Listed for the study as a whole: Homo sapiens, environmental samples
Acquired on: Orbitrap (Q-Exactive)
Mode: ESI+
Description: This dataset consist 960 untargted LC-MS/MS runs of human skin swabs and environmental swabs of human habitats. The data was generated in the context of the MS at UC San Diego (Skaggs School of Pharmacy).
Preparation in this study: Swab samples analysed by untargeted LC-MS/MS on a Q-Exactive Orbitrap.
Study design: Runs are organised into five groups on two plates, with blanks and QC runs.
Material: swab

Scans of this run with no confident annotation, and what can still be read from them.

{"id": "S1", "precursor_mz": 452.3954, "precursor_charge": "1+", "rt_seconds": 341, "peaks": [[81.070, 7, "C6H9+"], [83.086, 6, "C6H11+"], [85.102, 26, "C6H13+"], [89.060, 100], [90.063, 5], [95.086, 7, "C7H11+"], [97.065, 7, "C6H9O+"], [97.102, 5, "C7H13+"], [107.086, 4, "C8H11+"], [109.101, 5, "C8H13+"], [121.101, 4], [125.060, 7, "C7H9O2+"], [133.086, 70], [134.089, 5], [143.070, 4, "C7H11O3+"], [151.096, 7, "C6H15O4+"], [177.112, 13], [195.123, 5, "C8H19O5+"], [239.149, 47, "C10H23O6+"], [240.152, 6], [435.369, 26, "C24H51O6+ loss of NH3"], [436.372, 9]]}
Result: [M+NH4]+ of C24H50O6; a weak lead is CCCCCCCCCCCCCCOCCOCCOCCOCCOCCO or something close to it. Class: Organooxygen compounds.
Chance of each structure for C24H50O6 [M+NH4]+: CCCCCCCCCCCCCCOCCOCCOCCOCCOCCO: 0.53 | something else: 0.47

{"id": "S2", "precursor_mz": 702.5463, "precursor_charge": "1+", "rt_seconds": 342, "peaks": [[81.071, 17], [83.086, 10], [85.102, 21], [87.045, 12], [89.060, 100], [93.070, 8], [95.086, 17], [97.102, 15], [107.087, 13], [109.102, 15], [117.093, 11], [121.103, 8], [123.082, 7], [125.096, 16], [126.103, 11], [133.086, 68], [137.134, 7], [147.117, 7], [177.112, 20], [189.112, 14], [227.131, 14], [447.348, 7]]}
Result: By mass alone: 147.117 C11H15+, 109.102 C8H13+, 97.102 C7H13+, 95.086 C7H11+, 93.070 C7H9+, 89.060 C4H9O2+, 87.045 C4H7O2+, 85.102 C6H13+, 83.086 C6H11+, 81.071 C6H9+.

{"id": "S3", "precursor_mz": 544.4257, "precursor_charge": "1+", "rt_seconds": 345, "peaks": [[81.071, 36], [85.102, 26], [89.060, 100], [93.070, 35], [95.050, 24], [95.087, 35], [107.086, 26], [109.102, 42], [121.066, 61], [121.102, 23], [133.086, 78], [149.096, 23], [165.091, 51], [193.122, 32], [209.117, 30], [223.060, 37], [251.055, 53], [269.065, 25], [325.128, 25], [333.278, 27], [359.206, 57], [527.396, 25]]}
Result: By mass alone: 109.102 C8H13+, 107.086 C8H11+, 95.050 C6H7O+, 93.070 C7H9+, 89.060 C4H9O2+, 85.102 C6H13+.

{"id": "S4", "precursor_mz": 496.4220, "precursor_charge": "1+", "rt_seconds": 346, "peaks": [[81.071, 5, "C6H9+"], [83.086, 4], [85.102, 17, "C6H13+"], [87.045, 4], [89.060, 100], [90.063, 5], [95.086, 5, "C7H11+"], [97.102, 4, "C7H13+"], [103.076, 4], [109.102, 4, "C8H13+"], [133.086, 58], [134.089, 4], [177.112, 20], [195.122, 3], [239.149, 4], [283.175, 30, "C12H27O7+"], [283.262, 6], [284.179, 5], [285.279, 3], [447.346, 3], [479.394, 13, "C26H55O7+ loss of NH3"], [480.399, 5]]}
Result: C26H58NO7+; most likely C26H54O7 as [M+NH4]+. No structure assigned. This scan alone may not settle the call.
Chance of each structure for C26H54O7 [M+NH4]+: 3,6,9,12,15,18-Hexaoxadotriacontan-1-ol, CCCCCCCCCCCCCCOCCOCCOCCOCCOCCOCCO: 0.28 | CCCCCCCCCCCCC(C)OCCOCCOCCOCCOCCOCCO (in silico): 0.05 | something else: 0.67

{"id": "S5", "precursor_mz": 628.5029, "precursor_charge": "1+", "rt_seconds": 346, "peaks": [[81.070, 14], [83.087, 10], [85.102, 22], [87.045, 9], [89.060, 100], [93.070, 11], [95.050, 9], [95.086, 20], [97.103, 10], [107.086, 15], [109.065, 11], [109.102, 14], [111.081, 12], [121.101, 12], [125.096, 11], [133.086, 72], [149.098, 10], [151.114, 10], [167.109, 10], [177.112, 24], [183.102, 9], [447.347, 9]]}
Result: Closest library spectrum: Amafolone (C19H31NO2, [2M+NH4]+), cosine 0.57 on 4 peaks; too weak to name it. By mass alone: 111.081 C7H11O+, 109.102 C8H13+, 109.065 C7H9O+, 107.086 C8H11+, 95.086 C7H11+, 95.050 C6H7O+, 93.070 C7H9+, 89.060 C4H9O2+, 87.045 C4H7O2+, 85.102 C6H13+, 81.070 C6H9+.

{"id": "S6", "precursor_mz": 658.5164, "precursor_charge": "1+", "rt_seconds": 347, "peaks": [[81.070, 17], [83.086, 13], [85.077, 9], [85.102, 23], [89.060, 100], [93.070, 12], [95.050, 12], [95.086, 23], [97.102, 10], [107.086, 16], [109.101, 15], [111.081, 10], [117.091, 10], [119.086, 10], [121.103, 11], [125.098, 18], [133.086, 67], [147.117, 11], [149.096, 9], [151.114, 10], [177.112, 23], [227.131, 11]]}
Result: By mass alone: 147.117 C11H15+, 119.086 C9H11+, 117.091 C6H13O2+, 111.081 C7H11O+, 109.101 C8H13+, 107.086 C8H11+, 97.102 C7H13+, 95.086 C7H11+, 95.050 C6H7O+, 93.070 C7H9+, 89.060 C4H9O2+, 85.102 C6H13+, 85.077 C4H9N2+, 83.086 C6H11+, 81.070 C6H9+.

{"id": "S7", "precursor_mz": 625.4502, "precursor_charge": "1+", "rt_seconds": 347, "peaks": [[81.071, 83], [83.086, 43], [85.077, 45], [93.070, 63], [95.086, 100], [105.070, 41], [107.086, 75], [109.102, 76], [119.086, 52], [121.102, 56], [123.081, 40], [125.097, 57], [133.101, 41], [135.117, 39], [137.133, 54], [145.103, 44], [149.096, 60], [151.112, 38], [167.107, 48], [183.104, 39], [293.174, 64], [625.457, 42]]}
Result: By mass alone: 151.112 C10H15O+, 137.133 C10H17+, 135.117 C10H15+, 119.086 C9H11+, 109.102 C8H13+, 107.086 C8H11+, 105.070 C8H9+, 95.086 C7H11+, 93.070 C7H9+, 85.077 C4H9N2+, 83.086 C6H11+, 81.071 C6H9+.

{"id": "S8", "precursor_mz": 540.4510, "precursor_charge": "1+", "rt_seconds": 348, "peaks": [[81.070, 12, "C6H9+"], [83.086, 9, "C6H11+"], [85.065, 9, "C5H9O+"], [85.102, 20, "C6H13+"], [89.060, 100], [93.071, 14, "C7H9+"], [95.050, 7, "C6H7O+"], [95.086, 15, "C7H11+"], [97.102, 9, "C7H13+"], [99.046, 8], [107.086, 12, "C8H11+"], [109.102, 9, "C8H13+"], [119.086, 8, "C9H11+"], [121.101, 9], [125.096, 8], [133.086, 62], [133.103, 9], [147.119, 7], [177.115, 20], [327.201, 18], [447.348, 10], [523.423, 14, "C29H55N4O4+ loss of NH3"]]}
Result: Ion formula probably C29H58N5O4+. The call may need more than this one scan.

{"id": "S9", "precursor_mz": 702.5394, "precursor_charge": "1+", "rt_seconds": 348, "peaks": [[81.070, 23, "C6H9+"], [83.086, 19, "C6H11+"], [85.077, 20], [85.102, 25, "C6H13+"], [89.060, 100, "C4H9O2+"], [93.071, 16], [95.086, 29, "C7H11+"], [97.102, 30, "C7H13+"], [107.086, 21, "C8H11+"], [109.102, 18, "C8H13+"], [121.101, 16], [123.082, 21], [125.096, 40], [133.086, 69], [139.075, 19, "C8H11O2+"], [149.098, 15], [167.071, 16, "C9H11O3+"], [177.115, 18, "C11H15NO+•"], [189.112, 30, "C9H17O4+"], [227.128, 51, "C12H19O4+"], [313.273, 23, "C19H37O3+"], [483.368, 27]]}
Result: Ion formula probably C35H76NO12+. This scan alone may not settle the call.

{"id": "S10", "precursor_mz": 526.4316, "precursor_charge": "1+", "rt_seconds": 349, "peaks": [[81.070, 17, "C6H9+"], [83.086, 10, "C6H11+"], [85.065, 8, "C5H9O+"], [85.102, 23, "C6H13+"], [89.060, 100], [93.070, 9, "C7H9+"], [95.050, 8, "C6H7O+"], [95.087, 13], [97.103, 8], [99.044, 13, "C5H7O2+"], [101.060, 9, "C5H9O2+"], [107.086, 10, "C8H11+"], [109.103, 11], [119.087, 9], [121.103, 8], [133.086, 70], [133.103, 13], [177.113, 24], [193.125, 11], [211.133, 10, "C12H19O3+"], [327.201, 19, "C14H31O8+"], [509.407, 16, "C27H57O8+ loss of NH3"]]}
Result: C27H60NO8+; most likely C27H56O8 as [M+NH4]+. No structure assigned. This scan alone may not settle the call.
Chance of each structure for C27H56O8 [M+NH4]+: CCCCCCCCCCCCCOCCOCCOCCOCCOCCOCCOCCO: 0.30 | CC(C)CCCCCCCCCCOCCOCCOCCOCCOCCOCCOCCO: 0.13 | something else: 0.57

{"id": "S11", "precursor_mz": 482.4066, "precursor_charge": "1+", "rt_seconds": 350, "peaks": [[81.071, 36, "C6H9+"], [83.086, 34, "C6H11+"], [85.102, 39, "C6H13+"], [89.060, 100], [93.070, 15, "C7H9+"], [95.086, 43, "C7H11+"], [97.065, 12, "C6H9O+"], [97.102, 73, "C7H13+"], [107.086, 22, "C8H11+"], [109.102, 28, "C8H13+"], [123.081, 10], [123.117, 14, "C9H15+"], [125.096, 78], [133.086, 67], [135.081, 12], [171.102, 10, "C9H15O3+"], [177.112, 19], [189.112, 47, "C9H17O4+"], [227.128, 24, "C12H19O4+"], [283.175, 33, "C12H27O7+"], [447.346, 13], [465.380, 23, "C25H53O7+ loss of NH3"]]}
Result: C25H56NO7+; most likely C25H52O7 as [M+NH4]+. No structure assigned. Class: Organooxygen compounds. This scan alone may not settle the call.
Chance of each structure for C25H52O7 [M+NH4]+: CCCCCCCCCCCCCOCCOCCOCCOCCOCCOCCO: 0.30 | CC(C)CCCCCCCCCCOCCOCCOCCOCCOCCOCCO: 0.10 | something else: 0.60

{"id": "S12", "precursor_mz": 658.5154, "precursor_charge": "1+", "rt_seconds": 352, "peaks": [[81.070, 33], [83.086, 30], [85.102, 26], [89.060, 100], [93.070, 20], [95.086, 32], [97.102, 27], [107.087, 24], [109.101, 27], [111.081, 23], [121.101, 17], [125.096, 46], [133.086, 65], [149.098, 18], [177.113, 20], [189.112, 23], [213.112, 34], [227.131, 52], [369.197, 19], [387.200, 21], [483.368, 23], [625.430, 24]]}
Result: By mass alone: 111.081 C7H11O+, 109.101 C8H13+, 97.102 C7H13+, 95.086 C7H11+, 93.070 C7H9+, 89.060 C4H9O2+, 85.102 C6H13+, 83.086 C6H11+, 81.070 C6H9+.

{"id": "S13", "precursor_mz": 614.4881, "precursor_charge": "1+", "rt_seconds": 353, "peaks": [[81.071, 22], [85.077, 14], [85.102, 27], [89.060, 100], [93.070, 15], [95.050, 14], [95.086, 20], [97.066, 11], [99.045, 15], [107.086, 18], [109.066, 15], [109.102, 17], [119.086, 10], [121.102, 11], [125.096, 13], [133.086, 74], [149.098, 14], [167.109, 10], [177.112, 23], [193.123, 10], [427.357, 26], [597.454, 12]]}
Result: By mass alone: 119.086 C9H11+, 109.102 C8H13+, 107.086 C8H11+, 99.045 C5H7O2+, 95.086 C7H11+, 95.050 C6H7O+, 93.070 C7H9+, 89.060 C4H9O2+, 85.102 C6H13+, 85.077 C4H9N2+.

{"id": "S14", "precursor_mz": 570.4582, "precursor_charge": "1+", "rt_seconds": 353, "peaks": [[81.070, 16, "C6H9+"], [85.102, 26, "C6H13+"], [89.060, 100, "C4H9O2+"], [93.071, 9], [95.086, 14, "C7H11+"], [97.103, 9], [107.087, 9], [109.103, 11], [119.087, 8], [121.103, 9], [123.082, 9], [125.098, 9], [133.086, 79], [149.096, 10], [151.114, 8], [167.109, 10], [177.112, 25, "C8H17O4+"], [193.122, 16, "C12H17O2+"], [209.117, 13, "C12H17O3+"], [313.273, 13, "C19H37O3+"], [537.391, 8], [553.429, 10, "C29H61O9+ loss of NH3"]]}
Result: C29H64NO9+; most likely C29H60O9 as [M+NH4]+. No structure assigned. This scan alone may not settle the call.

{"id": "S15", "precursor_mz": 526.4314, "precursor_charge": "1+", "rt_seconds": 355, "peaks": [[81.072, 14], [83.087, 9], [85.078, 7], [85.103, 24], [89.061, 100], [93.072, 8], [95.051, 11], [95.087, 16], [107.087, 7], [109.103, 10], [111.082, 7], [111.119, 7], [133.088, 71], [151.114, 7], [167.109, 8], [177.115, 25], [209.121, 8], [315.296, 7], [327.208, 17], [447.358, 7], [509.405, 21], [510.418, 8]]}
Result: The ion is C27H60NO8+. This scan alone may not settle the call. Some main peaks are unassigned, so the spectrum may be mixed.

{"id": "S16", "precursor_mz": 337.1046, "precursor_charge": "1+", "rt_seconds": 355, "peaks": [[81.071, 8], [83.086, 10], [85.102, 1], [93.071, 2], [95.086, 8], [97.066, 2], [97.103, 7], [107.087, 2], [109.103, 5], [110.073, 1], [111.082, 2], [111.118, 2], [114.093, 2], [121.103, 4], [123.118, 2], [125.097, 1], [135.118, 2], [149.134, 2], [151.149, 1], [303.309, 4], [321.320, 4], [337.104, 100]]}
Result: The ion is C18H18NaO5+. Another ion of the same compound would help confirm this.

{"id": "S17", "precursor_mz": 438.3811, "precursor_charge": "1+", "rt_seconds": 357, "peaks": [[81.071, 12], [83.087, 9], [85.103, 25], [89.060, 100], [93.071, 9], [95.087, 12], [105.071, 7, "C8H9+"], [107.087, 12], [109.102, 14, "C8H13+"], [111.118, 4], [121.102, 6], [123.118, 8], [133.086, 69], [134.091, 11], [135.118, 7], [147.118, 7], [151.098, 5], [177.114, 10], [195.125, 4], [239.149, 44, "C10H23O6+"], [421.350, 31], [422.362, 9]]}
Result: C23H52NO6+; most likely C23H48O6 as [M+NH4]+. No structure assigned. This scan alone may not settle the call.
Chance of each structure for C23H48O6 [M+NH4]+: 2-[2-[2-[2-(2-tridecoxyethoxy)ethoxy]ethoxy]ethoxy]ethanol, CCCCCCCCCCCCCOCCOCCOCCOCCOCCO: 0.30 | something else: 0.70

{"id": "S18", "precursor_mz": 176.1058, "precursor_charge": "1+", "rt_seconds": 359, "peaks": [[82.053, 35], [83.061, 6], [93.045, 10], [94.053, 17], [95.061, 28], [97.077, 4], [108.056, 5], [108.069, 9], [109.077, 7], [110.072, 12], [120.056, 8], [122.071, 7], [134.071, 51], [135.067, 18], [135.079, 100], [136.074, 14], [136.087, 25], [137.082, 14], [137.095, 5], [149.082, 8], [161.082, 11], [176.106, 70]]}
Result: By mass alone: 149.082 C7H9N4+, 137.082 C6H9N4+, 136.087 C7H10N3+, 134.071 C7H8N3+, 122.071 C6H8N3+, 120.056 C6H6N3+, 109.077 C6H9N2+.

{"id": "S19", "precursor_mz": 570.4583, "precursor_charge": "1+", "rt_seconds": 359, "peaks": [[81.071, 8], [85.077, 7], [85.102, 23, "C6H13+"], [87.093, 9], [89.060, 100, "C4H9O2+"], [93.071, 6], [95.051, 7], [95.087, 8], [97.066, 7], [109.066, 3], [109.103, 4], [111.082, 4], [133.086, 65], [134.091, 5], [149.098, 6], [153.093, 4], [163.113, 3], [177.112, 21, "C8H17O4+"], [193.125, 10], [371.235, 11], [447.351, 4], [553.434, 13, "C29H61O9+ loss of NH3"]]}
Result: C29H64NO9+; most likely C29H60O9 as [M+NH4]+. No structure assigned. This scan alone may not settle the call.

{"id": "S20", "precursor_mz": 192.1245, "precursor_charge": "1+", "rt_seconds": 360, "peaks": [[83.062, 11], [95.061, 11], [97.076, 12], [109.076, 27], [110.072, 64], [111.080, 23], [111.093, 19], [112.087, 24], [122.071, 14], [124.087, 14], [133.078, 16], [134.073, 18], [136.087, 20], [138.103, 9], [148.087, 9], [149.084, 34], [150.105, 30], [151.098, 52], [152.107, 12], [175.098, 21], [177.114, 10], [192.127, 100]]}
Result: Precursor loses NH3 to 175.098. By mass alone: 152.107 C9H14NO+, 151.098 C7H11N4+, 148.087 C8H10N3+, 136.087 C7H10N3+, 124.087 C6H10N3+, 122.071 C6H8N3+, 109.076 C6H9N2+, 97.076 C5H9N2+, 95.061 C5H7N2+.

{"id": "S21", "precursor_mz": 179.0929, "precursor_charge": "1+", "rt_seconds": 362, "peaks": [[95.061, 23, "C5H7N2+ loss of C3H4N2O"], [96.056, 7, "C4H6N3+ loss of C4H5NO"], [97.077, 10, "C5H9N2+ loss of C3H2N2O"], [109.076, 4, "C6H9N2+ loss of C2H2N2O"], [110.072, 16, "C5H8N3+ loss of C3H3NO"], [111.092, 6, "C6H11N2+ loss of C2N2O"], [111.969, 5], [112.087, 11, "C5H10N3+ loss of C3HNO"], [116.972, 7], [120.056, 6, "C6H6N3+ loss of C2H5NO"], [121.076, 4], [122.071, 7, "C6H8N3+ loss of C2H3NO"], [136.087, 15, "C7H10N3+ loss of HNCO"], [137.082, 100, "C6H9N4+ loss of C2H2O"], [137.107, 4], [138.066, 4], [138.086, 7], [138.102, 14], [139.098, 10], [161.082, 5, "C8H9N4+ loss of H2O"], [162.102, 5], [179.093, 21, "precursor"]]}
Result: C8H11N4O+; most likely C8H10N4O as [M+H]+. No structure assigned.

{"id": "S22", "precursor_mz": 702.5331, "precursor_charge": "1+", "rt_seconds": 362, "peaks": [[81.071, 27, "C6H9+"], [83.087, 22], [85.077, 21], [85.102, 39, "C6H13+"], [87.092, 82], [89.060, 100, "C4H9O2+"], [95.087, 35], [97.102, 34, "C7H13+"], [107.086, 28, "C8H11+"], [109.102, 25, "C8H13+"], [111.082, 16], [117.093, 16], [121.102, 26], [125.098, 40], [133.086, 74], [149.098, 16], [177.115, 24, "C11H15NO+•"], [189.113, 35, "C9H17O4+"], [227.127, 62, "C12H19O4+"], [241.147, 16, "C16H19NO+•"], [411.245, 16], [667.491, 18]]}
Result: Ion formula probably C35H76NO12+. This scan alone may not settle the call.
